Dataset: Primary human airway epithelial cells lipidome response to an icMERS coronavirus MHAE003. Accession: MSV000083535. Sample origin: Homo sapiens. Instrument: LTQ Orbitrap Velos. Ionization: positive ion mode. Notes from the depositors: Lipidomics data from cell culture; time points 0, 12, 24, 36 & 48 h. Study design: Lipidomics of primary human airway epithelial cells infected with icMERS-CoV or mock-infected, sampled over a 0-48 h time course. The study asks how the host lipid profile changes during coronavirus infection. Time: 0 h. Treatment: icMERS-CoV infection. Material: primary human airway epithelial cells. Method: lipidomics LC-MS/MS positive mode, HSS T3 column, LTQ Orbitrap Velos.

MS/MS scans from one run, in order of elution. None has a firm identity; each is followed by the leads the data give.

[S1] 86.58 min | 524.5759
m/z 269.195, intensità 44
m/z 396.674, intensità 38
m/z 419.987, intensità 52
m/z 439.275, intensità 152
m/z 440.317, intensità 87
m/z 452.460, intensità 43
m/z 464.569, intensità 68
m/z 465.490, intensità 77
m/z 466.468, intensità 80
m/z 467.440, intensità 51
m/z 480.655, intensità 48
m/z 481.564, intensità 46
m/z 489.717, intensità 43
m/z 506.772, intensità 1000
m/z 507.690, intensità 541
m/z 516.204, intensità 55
Best ion formula, uncertain: C35H74NO+.

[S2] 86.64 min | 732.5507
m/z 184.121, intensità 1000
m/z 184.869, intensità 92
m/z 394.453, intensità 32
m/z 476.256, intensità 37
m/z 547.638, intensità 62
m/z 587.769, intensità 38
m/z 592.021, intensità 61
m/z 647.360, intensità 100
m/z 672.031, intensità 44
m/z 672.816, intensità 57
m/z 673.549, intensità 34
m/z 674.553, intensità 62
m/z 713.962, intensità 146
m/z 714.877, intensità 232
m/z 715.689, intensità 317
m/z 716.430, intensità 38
Best ion formula, uncertain: C40H79NO8P+. A better scan would help confirm this. Much of the strong signal is not assigned to this ion.

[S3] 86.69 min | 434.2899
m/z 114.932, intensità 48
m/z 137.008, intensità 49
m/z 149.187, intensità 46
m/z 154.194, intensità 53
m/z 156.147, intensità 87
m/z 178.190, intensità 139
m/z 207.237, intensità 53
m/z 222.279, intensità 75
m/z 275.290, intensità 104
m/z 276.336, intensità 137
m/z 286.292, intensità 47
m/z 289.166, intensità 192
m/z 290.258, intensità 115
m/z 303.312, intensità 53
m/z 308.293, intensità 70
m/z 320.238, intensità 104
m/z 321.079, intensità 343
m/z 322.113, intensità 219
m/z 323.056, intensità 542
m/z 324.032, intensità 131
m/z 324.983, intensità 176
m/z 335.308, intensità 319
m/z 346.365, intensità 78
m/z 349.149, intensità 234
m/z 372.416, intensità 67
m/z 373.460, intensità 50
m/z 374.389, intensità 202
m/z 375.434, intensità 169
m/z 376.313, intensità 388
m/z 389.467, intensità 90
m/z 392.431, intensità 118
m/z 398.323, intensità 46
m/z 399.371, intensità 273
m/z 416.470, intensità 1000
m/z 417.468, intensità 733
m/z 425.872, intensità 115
Best ion formula, uncertain: C25H40NO5+. Much of the strong signal is not assigned to this ion.

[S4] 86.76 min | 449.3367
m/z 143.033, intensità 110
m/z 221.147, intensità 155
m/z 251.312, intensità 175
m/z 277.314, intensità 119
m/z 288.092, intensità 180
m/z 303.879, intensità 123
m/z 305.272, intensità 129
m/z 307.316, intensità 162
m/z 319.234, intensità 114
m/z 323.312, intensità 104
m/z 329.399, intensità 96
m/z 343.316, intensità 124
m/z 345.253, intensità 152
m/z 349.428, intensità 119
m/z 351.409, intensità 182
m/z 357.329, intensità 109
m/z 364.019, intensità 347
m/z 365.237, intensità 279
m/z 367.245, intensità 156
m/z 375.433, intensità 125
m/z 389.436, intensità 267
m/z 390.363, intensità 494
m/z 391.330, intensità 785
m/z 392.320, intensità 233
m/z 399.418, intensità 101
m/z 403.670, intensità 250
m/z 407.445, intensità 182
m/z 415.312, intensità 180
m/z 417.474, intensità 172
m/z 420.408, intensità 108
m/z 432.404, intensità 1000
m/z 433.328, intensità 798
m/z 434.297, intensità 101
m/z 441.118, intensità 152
Best ion formula, uncertain: C26H45N2O4+. A better scan would help confirm this.

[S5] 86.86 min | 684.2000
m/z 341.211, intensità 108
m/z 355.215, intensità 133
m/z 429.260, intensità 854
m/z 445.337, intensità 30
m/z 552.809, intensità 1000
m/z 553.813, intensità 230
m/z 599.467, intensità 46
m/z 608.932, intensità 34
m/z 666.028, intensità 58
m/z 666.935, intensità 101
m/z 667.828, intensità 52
Reads as siloxane background ion. A better scan would help confirm this. (p = 0.93)

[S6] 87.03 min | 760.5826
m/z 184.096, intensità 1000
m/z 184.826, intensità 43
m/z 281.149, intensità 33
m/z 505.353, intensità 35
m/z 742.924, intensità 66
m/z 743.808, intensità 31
A weak lead: PC 34:1, C42H82NO8P, [M+H]+. A better scan would help confirm this. (p = 0.68)

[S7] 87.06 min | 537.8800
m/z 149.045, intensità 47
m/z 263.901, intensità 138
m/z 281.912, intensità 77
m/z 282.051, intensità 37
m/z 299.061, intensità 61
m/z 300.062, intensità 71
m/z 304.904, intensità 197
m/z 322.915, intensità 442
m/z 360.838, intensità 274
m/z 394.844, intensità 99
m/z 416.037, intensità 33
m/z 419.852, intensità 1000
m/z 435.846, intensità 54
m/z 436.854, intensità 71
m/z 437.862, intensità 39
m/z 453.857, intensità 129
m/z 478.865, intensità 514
Reads as inorganic or metal-containing ion. (p = 0.80)

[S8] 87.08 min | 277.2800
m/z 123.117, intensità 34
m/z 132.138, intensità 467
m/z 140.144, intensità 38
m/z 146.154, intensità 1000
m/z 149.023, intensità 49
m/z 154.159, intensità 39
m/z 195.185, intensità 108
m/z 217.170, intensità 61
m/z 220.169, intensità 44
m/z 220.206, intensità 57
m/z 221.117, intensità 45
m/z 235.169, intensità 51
Formula: undetermined. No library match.

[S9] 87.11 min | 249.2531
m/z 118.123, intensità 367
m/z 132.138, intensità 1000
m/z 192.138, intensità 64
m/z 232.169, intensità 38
By mass alone: 132.138 C7H18NO+, 118.123 C6H16NO+. Formula: undetermined. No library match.

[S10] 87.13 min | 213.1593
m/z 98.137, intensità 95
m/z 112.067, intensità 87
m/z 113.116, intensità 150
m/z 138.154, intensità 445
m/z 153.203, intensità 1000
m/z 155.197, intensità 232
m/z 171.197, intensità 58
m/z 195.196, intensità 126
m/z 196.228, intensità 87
Best ion formula, uncertain: C11H21N2O2+. A better scan would help confirm this. Much of the strong signal is not assigned to this ion.

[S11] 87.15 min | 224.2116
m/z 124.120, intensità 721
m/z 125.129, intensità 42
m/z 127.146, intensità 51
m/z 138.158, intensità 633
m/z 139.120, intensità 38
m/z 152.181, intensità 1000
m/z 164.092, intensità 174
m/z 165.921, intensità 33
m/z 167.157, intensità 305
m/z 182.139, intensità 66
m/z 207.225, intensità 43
Composition C13H26N3+; not identified further. A better scan would help confirm this. Much of the strong signal is not assigned to this ion.

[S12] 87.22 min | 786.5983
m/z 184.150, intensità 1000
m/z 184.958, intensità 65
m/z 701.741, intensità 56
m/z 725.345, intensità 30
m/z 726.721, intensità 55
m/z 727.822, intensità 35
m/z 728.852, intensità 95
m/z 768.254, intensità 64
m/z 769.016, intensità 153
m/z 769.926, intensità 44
Best ion formula, uncertain: C44H85NO8P+. Much of the strong signal is not assigned to this ion.

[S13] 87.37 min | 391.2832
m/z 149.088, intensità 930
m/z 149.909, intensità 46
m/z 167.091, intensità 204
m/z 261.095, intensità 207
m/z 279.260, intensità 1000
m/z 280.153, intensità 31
Best ion formula, uncertain: C24H39O4+. A better scan would help confirm this. Much of the strong signal is not assigned to this ion.

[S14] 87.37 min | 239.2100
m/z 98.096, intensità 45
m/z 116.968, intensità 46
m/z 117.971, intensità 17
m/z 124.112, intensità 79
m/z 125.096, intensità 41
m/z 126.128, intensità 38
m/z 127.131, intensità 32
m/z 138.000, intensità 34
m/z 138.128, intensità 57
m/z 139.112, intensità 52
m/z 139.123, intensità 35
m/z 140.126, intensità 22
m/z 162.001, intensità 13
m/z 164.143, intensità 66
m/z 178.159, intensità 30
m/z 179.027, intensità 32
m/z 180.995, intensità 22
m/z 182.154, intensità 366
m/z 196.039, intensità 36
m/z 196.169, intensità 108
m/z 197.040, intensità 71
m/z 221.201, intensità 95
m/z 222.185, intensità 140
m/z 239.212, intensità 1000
Ion C14H27N2O+, likely [M+H]+ of C14H26N2O; structure open. (p = 0.70)

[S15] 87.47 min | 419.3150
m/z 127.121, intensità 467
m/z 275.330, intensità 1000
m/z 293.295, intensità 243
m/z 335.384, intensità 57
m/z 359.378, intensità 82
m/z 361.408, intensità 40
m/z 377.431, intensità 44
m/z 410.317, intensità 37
Best ion formula, uncertain: C26H43O4+. A better scan would help confirm this. Much of the strong signal is not assigned to this ion.
